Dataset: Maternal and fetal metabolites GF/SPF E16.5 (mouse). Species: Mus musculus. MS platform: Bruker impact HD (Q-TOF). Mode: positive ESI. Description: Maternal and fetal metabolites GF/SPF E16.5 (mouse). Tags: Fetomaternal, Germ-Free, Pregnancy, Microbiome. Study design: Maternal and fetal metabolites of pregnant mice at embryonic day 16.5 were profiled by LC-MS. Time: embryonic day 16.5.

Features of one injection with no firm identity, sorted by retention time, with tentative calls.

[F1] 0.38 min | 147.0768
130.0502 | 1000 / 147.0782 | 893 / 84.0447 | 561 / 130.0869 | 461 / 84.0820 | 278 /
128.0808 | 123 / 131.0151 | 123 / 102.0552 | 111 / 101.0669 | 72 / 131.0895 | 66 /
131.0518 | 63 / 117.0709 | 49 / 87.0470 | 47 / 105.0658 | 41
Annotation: Precursor loses NH3 to 130.0502, CH3NO to 102.0552. Small ions: 130.0502 C5H8NO3+, 102.0552 C4H8NO2+, 84.0447 C4H6NO+. Commonly read as 84.0447 (glutamate or glutamine fragment), though other structures fit. No formula scored well. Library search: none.

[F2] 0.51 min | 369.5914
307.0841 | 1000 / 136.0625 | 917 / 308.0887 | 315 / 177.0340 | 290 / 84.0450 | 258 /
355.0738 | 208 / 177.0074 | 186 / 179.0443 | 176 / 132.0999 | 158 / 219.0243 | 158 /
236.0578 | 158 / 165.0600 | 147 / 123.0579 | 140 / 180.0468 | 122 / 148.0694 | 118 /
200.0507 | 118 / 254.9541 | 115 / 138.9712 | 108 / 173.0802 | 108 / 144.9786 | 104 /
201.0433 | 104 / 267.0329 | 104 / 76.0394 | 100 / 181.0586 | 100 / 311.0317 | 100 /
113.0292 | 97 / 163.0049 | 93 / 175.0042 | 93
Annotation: Small ions: 84.0450 C4H6NO+, 76.0394 C2H6NO2+. Commonly read as 84.0450 (glutamate or glutamine fragment), though other structures fit. No formula scored well. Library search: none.

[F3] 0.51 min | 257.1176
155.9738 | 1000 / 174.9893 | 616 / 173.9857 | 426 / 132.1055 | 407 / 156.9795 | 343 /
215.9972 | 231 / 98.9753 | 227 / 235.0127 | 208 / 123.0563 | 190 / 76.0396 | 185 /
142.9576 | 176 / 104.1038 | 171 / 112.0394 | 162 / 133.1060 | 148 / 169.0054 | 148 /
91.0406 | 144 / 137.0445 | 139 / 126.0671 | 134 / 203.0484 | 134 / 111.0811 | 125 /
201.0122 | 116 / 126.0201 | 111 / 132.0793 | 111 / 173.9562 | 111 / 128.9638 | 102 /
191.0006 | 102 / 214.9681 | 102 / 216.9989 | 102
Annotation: Small ions: 111.0811 C7H11O+, 76.0396 C2H6NO2+. No formula scored well. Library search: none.

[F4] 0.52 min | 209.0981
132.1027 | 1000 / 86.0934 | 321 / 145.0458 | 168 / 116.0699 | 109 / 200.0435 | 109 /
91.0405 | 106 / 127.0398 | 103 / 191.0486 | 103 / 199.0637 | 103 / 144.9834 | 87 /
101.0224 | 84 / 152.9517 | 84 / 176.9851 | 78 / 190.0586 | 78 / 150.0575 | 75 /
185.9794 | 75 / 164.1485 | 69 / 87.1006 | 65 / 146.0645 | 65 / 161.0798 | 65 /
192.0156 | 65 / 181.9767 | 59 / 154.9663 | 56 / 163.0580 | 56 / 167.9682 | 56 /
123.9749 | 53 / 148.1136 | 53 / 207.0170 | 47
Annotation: Small ions: 132.1027 C6H14NO2+. No formula scored well. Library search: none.

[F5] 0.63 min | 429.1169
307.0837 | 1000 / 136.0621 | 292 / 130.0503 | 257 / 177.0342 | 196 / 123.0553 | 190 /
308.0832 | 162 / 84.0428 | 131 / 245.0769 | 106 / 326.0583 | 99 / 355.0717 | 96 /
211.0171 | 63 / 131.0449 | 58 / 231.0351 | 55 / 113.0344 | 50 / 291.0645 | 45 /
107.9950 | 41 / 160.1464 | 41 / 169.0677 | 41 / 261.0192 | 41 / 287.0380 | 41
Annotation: Small ions: 130.0503 C5H8NO3+, 123.0553 C6H7N2O+, 113.0344 C4H5N2O2+. No formula scored well. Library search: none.

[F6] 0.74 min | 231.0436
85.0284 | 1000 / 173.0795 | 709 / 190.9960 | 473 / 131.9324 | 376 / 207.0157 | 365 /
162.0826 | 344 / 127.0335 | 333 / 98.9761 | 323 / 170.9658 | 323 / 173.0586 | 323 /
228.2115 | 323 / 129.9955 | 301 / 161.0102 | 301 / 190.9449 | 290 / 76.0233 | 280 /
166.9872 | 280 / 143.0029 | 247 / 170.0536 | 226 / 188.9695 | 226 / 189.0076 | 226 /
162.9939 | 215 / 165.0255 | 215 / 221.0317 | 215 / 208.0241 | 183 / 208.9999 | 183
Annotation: Best ion formula, uncertain: C8H11N2O4S+. Some main peaks are unassigned, so the spectrum may be mixed.

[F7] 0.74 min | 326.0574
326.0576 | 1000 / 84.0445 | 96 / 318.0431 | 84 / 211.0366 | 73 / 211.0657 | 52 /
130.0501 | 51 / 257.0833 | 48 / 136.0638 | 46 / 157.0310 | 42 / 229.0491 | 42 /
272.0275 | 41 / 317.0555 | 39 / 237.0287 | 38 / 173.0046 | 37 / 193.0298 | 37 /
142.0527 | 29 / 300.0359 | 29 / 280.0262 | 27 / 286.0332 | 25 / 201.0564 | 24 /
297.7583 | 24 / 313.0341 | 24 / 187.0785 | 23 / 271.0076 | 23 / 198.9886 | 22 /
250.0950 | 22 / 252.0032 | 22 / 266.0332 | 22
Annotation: Small ions: 84.0445 C4H6NO+. Commonly read as 84.0445 (glutamate or glutamine fragment), though other structures fit. No formula scored well. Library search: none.

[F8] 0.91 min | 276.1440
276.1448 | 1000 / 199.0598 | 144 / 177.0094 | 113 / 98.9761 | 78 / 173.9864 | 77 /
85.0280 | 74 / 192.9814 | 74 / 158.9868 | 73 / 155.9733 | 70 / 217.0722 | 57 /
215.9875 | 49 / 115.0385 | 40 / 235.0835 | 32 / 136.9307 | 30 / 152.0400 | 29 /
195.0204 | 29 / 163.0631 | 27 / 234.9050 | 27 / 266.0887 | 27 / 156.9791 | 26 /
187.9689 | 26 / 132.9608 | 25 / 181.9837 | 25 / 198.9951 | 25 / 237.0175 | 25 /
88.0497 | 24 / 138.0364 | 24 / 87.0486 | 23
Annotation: Best ion formula, uncertain: C12H22NO6+.
